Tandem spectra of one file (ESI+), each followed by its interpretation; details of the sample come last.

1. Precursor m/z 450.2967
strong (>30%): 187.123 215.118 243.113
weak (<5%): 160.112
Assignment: Ranked ion formulas (unconfirmed): C24H40N3O5+ (score 0.61, explains 100%). If right, neutral C24H39N3O5, [M+H]+. If C24H40N3O5+: fragment formulas: 243.113 C14H15N2O2+, 215.118 C13H15N2O+, 187.123 C12H15N2+, 160.112 C11H14N+. Observed at 5.8 min.

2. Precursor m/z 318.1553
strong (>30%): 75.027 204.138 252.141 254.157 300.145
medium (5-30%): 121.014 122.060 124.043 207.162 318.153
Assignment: Mass differences fit H2O to 300.145. Fragments with one fitting formula: 122.060 C7H8NO+. Observed at 5.8 min.

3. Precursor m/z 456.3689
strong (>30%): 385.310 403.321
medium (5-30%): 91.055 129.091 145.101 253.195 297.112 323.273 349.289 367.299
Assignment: [M+NH4]+ of C26H46O5; a weak lead is CC(O)C(O)CCC(C)C1CCC2C3C(O)CC4CC(O)CCC4(C)C3CC(O)C12C or something close to it. Confidence 0.52. Observed at 5.8 min.
Peaks: 91.055 C7H7+ | 129.091 C7H13O2+ | 145.101 C11H13+ | 323.273 C24H35+ | 367.299 C26H39O+ (loss of H11NO4) | 385.310 C26H41O2+ (loss of H9NO3) | 403.321 C26H43O3+ (loss of 2 H2O + NH3)
Structure candidates for C26H46O5 [M+NH4]+, most likely first: CC(O)C(O)CCC(C)C1CCC2C3C(O)CC4CC(O)CCC4(C)C3CC(O)C12C, p=0.22 | CC(CCC(O)CCO)C1CCC2C3C(O)CC4CC(O)CCC4(C)C3CC(O)C12C, p=0.13 | not listed, p=0.65

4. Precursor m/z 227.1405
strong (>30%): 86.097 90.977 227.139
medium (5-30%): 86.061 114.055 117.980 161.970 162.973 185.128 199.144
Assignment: [M+H]+ of C11H18N2O3; a weak lead is cyclo(L-Leu-L-4-Hyp), CC(C)CC1NC(=O)C2CC(O)CN2C1=O or something close to it. Confidence 0.55. Observed at 5.8 min.
Peaks: 86.061 C4H8NO+ | 86.097 C5H12N+ | 114.055 C5H8NO2+ | 185.128 C9H17N2O2+ (loss of C2H2O) | 199.144 C10H19N2O2+ (loss of CO) | 227.139 C11H19N2O3+ (precursor)
Structure candidates for C11H18N2O3 [M+H]+, most likely first: cyclo(L-Leu-L-4-Hyp), CC(C)CC1NC(=O)C2CC(O)CN2C1=O, p=0.09 | CCC(C)C1NC(=O)C2CC(O)CN2C1=O, p=0.03 | not listed, p=0.88

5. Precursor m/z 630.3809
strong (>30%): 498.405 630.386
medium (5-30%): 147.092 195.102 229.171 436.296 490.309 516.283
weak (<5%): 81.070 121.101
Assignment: Fragments with one fitting formula: 147.092 C9H11N2+, 121.101 C9H13+, 81.070 C6H9+. Observed at 5.9 min.

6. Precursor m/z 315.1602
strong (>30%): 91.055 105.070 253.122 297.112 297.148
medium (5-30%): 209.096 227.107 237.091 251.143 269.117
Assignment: Best ion formula, uncertain: C19H23O4+. Confidence 0.83. Observed at 5.9 min.
Peaks: 91.055 C7H7+ | 105.070 C8H9+ | 209.096 C15H13O+ | 227.107 C15H15O2+ (loss of C4H8O2) | 237.091 C16H13O2+ (loss of C3H10O2) | 251.143 C18H19O+ (loss of CH2O2 + H2O) | 253.122 C17H17O2+ (loss of C2H6O2) | 269.117 C17H17O3+ (loss of C2H6O) | 297.148 C19H21O3+ (loss of H2O)
Structure candidates for C19H22O4 [M+H]+, most likely first: Neocryptotanshinone, CC(CO)C1=C(O)c2ccc3c(c2C(=O)C1=O)CCCC3(C)C, p=0.19 | not listed, p=0.81

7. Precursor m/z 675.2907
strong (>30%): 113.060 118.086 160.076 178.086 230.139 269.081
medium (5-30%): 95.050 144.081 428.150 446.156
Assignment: Fragments with one fitting formula: 144.081 C10H10N+, 118.086 C5H12NO2+, 113.060 C6H9O2+, 95.050 C6H7O+. Observed at 5.9 min.

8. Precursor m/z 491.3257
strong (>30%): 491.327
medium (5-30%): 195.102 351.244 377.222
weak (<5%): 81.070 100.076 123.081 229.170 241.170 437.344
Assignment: Fragments with one fitting formula: 123.081 C8H11O+, 100.076 C5H10NO+, 81.070 C6H9+. Observed at 5.9 min.

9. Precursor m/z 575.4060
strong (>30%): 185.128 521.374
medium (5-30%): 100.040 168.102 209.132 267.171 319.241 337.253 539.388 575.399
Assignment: Best ion formula, uncertain: C33H55N2O6+. Confidence 0.76. Observed at 5.9 min.
Peaks: 100.040 C4H6NO2+ | 168.102 C9H14NO2+ | 185.128 C9H17N2O2+ | 209.132 C16H17+ | 267.171 C14H23N2O3+ | 337.253 C24H33O+ | 521.374 C33H49N2O3+ (loss of 3 H2O) | 539.388 C33H51N2O4+ (loss of 2 H2O) | 575.399 C33H55N2O6+ (precursor)

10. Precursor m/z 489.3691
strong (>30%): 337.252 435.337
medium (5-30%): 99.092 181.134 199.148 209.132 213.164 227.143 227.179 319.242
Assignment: Mass differences fit 3 H2O to 435.337. Fragments with one fitting formula: 99.092 C5H11N2+. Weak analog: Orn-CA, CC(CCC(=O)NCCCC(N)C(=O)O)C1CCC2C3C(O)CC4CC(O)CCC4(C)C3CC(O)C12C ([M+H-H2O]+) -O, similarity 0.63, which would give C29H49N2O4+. Observed at 6.0 min.

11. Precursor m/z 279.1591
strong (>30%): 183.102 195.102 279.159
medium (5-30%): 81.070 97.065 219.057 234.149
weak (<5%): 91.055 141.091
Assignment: Ion C16H23O4+, likely [M+H]+ of C16H22O4; structure open. Confidence 0.79. Observed at 6.0 min.
Peaks: 81.070 C6H9+ | 97.065 C6H9O+ | 141.091 C8H13O2+ | 183.102 C10H15O3+ (loss of C6H8O) | 195.102 C11H15O3+ (loss of C5H8O) | 279.159 C16H23O4+ (precursor)

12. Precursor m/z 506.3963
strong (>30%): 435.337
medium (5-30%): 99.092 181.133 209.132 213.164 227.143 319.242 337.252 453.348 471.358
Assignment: Fragments with one fitting formula: 99.092 C5H11N2+. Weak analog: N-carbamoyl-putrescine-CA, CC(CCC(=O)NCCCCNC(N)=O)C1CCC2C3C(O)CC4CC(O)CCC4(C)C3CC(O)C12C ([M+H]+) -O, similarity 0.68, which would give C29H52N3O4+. Observed at 6.0 min.

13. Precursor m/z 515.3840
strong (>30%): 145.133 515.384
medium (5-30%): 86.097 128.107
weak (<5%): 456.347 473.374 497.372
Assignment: Ranked ion formulas (unconfirmed): C31H51N2O4+ (score 0.80, explains 86%). If C31H51N2O4+: assigned ions: 497.372 C31H49N2O3+, 473.374 C29H49N2O3+, 456.347 C29H46NO3+, 145.133 C7H17N2O+, 128.107 C7H14NO+, 86.097 C5H12N+. Observed at 6.0 min.

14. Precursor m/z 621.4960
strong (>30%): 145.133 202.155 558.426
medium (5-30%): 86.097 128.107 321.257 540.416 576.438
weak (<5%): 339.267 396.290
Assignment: Mass differences fit C2H7N to 576.438. Fragments with one fitting formula: 86.097 C5H12N+. Observed at 6.0 min.

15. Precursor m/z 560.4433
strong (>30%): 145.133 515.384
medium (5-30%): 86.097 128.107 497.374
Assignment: Best ion formula, uncertain: C33H58N3O4+. This ion alone may not settle the call. Confidence 0.83. Observed at 6.0 min.
Peaks: 86.097 C5H12N+ | 128.107 C7H14NO+ | 145.133 C7H17N2O+ | 497.374 C31H49N2O3+ (loss of C2H9NO) | 515.384 C31H51N2O4+ (loss of C2H7N)

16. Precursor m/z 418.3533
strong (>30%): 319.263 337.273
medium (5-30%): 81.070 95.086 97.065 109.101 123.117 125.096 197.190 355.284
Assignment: Ranked ion formulas (unconfirmed): C23H48NO5+ (score 0.77, explains 94%). If C23H48NO5+: peaks explained: 355.284 C21H39O4+, 337.273 C21H37O3+, 319.263 C21H35O2+, 197.190 C13H25O+, 125.096 C8H13O+, 123.117 C9H15+, 109.101 C8H13+, 97.065 C6H9O+, 95.086 C7H11+, 81.070 C6H9+. Observed at 6.0 min.

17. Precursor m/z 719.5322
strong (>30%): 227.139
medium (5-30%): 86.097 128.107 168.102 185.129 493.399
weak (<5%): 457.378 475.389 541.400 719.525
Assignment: Fragments with one fitting formula: 86.097 C5H12N+. Ranked ion formulas (unconfirmed): C38H76N2O8P+ (score 0.15, explains 87%). Observed at 6.1 min.

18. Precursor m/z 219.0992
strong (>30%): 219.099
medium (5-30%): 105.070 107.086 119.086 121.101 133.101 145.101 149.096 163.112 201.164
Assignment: Fragments with one fitting formula: 133.101 C10H13+, 121.101 C9H13+, 119.086 C9H11+, 107.086 C8H11+, 105.070 C8H9+. Observed at 6.1 min.

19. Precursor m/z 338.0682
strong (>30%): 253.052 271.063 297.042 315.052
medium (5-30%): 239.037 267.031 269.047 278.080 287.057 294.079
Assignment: Mass differences fit CO2 to 294.079. Ranked ion formulas (unconfirmed): C15H16NO6S+ (score 0.50, explains 83%); C18H13ClN3O2+ (score 0.17, explains 74%). If right, neutral C15H15NO6S, [M+H]+. If C15H16NO6S+: peaks explained: 297.042 C13H13O6S+, 294.079 C14H16NO4S+, 271.063 C12H15O5S+, 269.047 C12H13O5S+, 267.031 C12H11O5S+, 253.052 C12H13O4S+, 239.037 C11H11O4S+. Observed at 6.1 min.

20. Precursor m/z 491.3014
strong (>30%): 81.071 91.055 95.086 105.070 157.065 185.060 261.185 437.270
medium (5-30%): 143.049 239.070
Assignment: Ion C28H43O7+, likely [M+H]+ of C28H42O7; structure open. Confidence 0.81. Observed at 6.1 min.
Peaks: 81.071 C6H9+ | 91.055 C7H7+ | 95.086 C7H11+ | 105.070 C8H9+ | 143.049 C10H7O+ | 157.065 C11H9O+ | 185.060 C12H9O2+ | 239.070 C15H11O3+ | 261.185 C17H25O2+ | 437.270 C28H37O4+ (loss of 3 H2O)

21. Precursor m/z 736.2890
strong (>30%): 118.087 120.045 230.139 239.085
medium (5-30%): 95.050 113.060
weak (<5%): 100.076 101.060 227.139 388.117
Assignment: Ion C42H38N7O6+, likely [2M+NH4]+ of C21H17N3O3; structure open. This ion alone may not settle the call. Confidence 0.79. Observed at 6.1 min.
Peaks: 95.050 C6H7O+ | 113.060 C6H9O2+ | 118.087 C5H12NO2+ | 120.045 C7H6NO+ | 227.139 C11H19N2O3+ | 230.139 C11H20NO4+ | 239.085 C19H11+

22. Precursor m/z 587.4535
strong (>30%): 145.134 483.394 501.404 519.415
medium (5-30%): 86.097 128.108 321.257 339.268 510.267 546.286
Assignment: Fragments with one fitting formula: 128.108 C7H14NO+, 86.097 C5H12N+. Observed at 6.2 min.

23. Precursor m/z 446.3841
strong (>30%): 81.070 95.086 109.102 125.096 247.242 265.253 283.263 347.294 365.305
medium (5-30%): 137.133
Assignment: Ranked ion formulas (unconfirmed): C25H52NO5+ (score 0.59, explains 84%). If right, neutral C25H48O5, [M+NH4]+. If C25H52NO5+: fragment formulas: 365.305 C23H41O3+, 347.294 C23H39O2+, 283.263 C18H35O2+, 137.133 C10H17+, 125.096 C8H13O+, 109.102 C8H13+, 95.086 C7H11+, 81.070 C6H9+. Observed at 6.2 min.

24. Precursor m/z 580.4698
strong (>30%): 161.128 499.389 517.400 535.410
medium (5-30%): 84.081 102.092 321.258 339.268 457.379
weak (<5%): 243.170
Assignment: Mass differences fit C2H7N to 535.410. Fragments with one fitting formula: 102.092 C5H12NO+, 84.081 C5H10N+. Observed at 6.2 min.

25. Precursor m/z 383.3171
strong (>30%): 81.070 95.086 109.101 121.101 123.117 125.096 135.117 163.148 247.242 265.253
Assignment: Best ion formula, uncertain: C23H43O4+. Confidence 0.82. Observed at 6.3 min.
Peaks: 81.070 C6H9+ | 95.086 C7H11+ | 109.101 C8H13+ | 121.101 C9H13+ | 123.117 C9H15+ | 125.096 C8H13O+ | 135.117 C10H15+ | 163.148 C12H19+ | 247.242 C18H31+ | 265.253 C18H33O+

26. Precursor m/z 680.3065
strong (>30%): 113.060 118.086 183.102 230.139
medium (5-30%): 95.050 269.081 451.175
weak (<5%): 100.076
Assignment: Fragments with one fitting formula: 118.086 C5H12NO2+, 113.060 C6H9O2+, 95.050 C6H7O+. Ranked ion formulas (unconfirmed): C37H46NO11+ (score 0.39, explains 100%). Observed at 6.3 min.

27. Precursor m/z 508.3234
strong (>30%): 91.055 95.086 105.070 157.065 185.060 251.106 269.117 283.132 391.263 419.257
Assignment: Fragments with one fitting formula: 105.070 C8H9+, 95.086 C7H11+, 91.055 C7H7+. Observed at 6.3 min.

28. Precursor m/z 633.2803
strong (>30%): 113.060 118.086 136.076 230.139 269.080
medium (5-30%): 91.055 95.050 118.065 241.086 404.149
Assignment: Fragments with one fitting formula: 118.086 C5H12NO2+, 118.065 C8H8N+, 113.060 C6H9O2+, 95.050 C6H7O+, 91.055 C7H7+. Observed at 6.3 min.

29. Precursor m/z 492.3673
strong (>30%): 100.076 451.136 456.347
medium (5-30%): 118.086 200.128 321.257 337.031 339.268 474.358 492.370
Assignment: Likely Val-DCA, CC(C)C(NC(=O)CCC(C)C1CCC2C3CCC4CC(O)CCC4(C)C3CC(O)C12C)C(=O)O or a close isomer (C29H49NO5, [M+H]+). Confidence 0.70. Observed at 6.3 min.
Peaks: 100.076 C5H10NO+ | 118.086 C5H12NO2+ | 200.128 C10H18NO3+ | 456.347 C29H46NO3+ (loss of 2 H2O) | 474.358 C29H48NO4+ (loss of H2O) | 492.370 C29H50NO5+ (precursor)

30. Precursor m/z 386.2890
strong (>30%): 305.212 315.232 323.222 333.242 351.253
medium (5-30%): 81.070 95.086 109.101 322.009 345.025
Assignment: Best ion formula, uncertain: C21H40NO5+. Confidence 0.86. Observed at 6.3 min.
Peaks: 81.070 C6H9+ | 95.086 C7H11+ | 109.101 C8H13+ | 305.212 C19H29O3+ (loss of C2H11NO2) | 315.232 C21H31O2+ (loss of H9NO3) | 323.222 C19H31O4+ (loss of C2H9NO) | 333.242 C21H33O3+ (loss of 2 H2O + NH3) | 351.253 C21H35O4+ (loss of H2O + NH3)
Structure candidates for C21H36O5 [M+NH4]+, most likely first: Beta-Cortol, CC12CCC(O)CC1CCC1C2C(O)CC2(C)C1CCC2(O)C(O)CO, p=0.18 | not listed, p=0.82

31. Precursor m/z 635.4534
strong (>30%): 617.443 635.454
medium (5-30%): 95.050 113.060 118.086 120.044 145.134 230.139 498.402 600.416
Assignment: Mass differences fit H2O to 617.443, H2O + NH3 to 600.416. Fragments with one fitting formula: 118.086 C5H12NO2+, 113.060 C6H9O2+, 95.050 C6H7O+. Observed at 6.3 min.

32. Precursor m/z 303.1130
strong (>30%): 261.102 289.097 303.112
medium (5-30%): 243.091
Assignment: [M+H]+ of C19H14N2O2; best candidate, uncertain: methyl 1-phenyl-9H-pyrido[3,4-b]indole-3-carboxylate, COC(=O)c1cc2c([nH]c3ccccc32)c(-c2ccccc2)n1. Confidence 0.53. Observed at 6.4 min.
Peaks: 243.091 C17H11N2+ (loss of C2H4O2) | 261.102 C17H13N2O+ (loss of C2H2O) | 289.097 C18H13N2O2+ (loss of CH2) | 303.112 C19H15N2O2+ (precursor)
Structure candidates for C19H14N2O2 [M+H]+, most likely first: methyl 1-phenyl-9H-pyrido[3,4-b]indole-3-carboxylate, COC(=O)c1cc2c([nH]c3ccccc32)c(-c2ccccc2)n1, p=0.53 | methyl 5-phenylpyrimido[1,6-a]indole-3-carboxylate, COC(=O)c1cc2c(-c3ccccc3)c3ccccc3n2cn1, p=0.13 | not listed, p=0.34

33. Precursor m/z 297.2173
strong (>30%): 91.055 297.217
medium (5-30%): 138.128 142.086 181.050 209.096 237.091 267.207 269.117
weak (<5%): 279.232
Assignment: Best ion formula, uncertain: C16H29N2O3+. Confidence 0.57. Observed at 6.4 min.
Peaks: 91.055 C7H7+ | 138.128 C9H16N+ | 142.086 C7H12NO2+ | 267.207 C15H27N2O2+ (loss of CH2O) | 297.217 C16H29N2O3+ (precursor)

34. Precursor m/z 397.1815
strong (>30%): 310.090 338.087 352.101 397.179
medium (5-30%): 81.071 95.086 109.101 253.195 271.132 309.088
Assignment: Best ion formula, uncertain: C22H30NaO3S+. This ion alone may not settle the call. Observed at 6.4 min.

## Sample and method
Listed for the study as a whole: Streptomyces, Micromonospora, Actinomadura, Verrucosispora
Mass spectrometer: Q Exactive
Run details: time: 7 days; method: Q Exactive, C18, positive mode; medium: medium A1; strain: PTE-028; extract: ethyl acetate; material: bacterial culture crude extract
Study: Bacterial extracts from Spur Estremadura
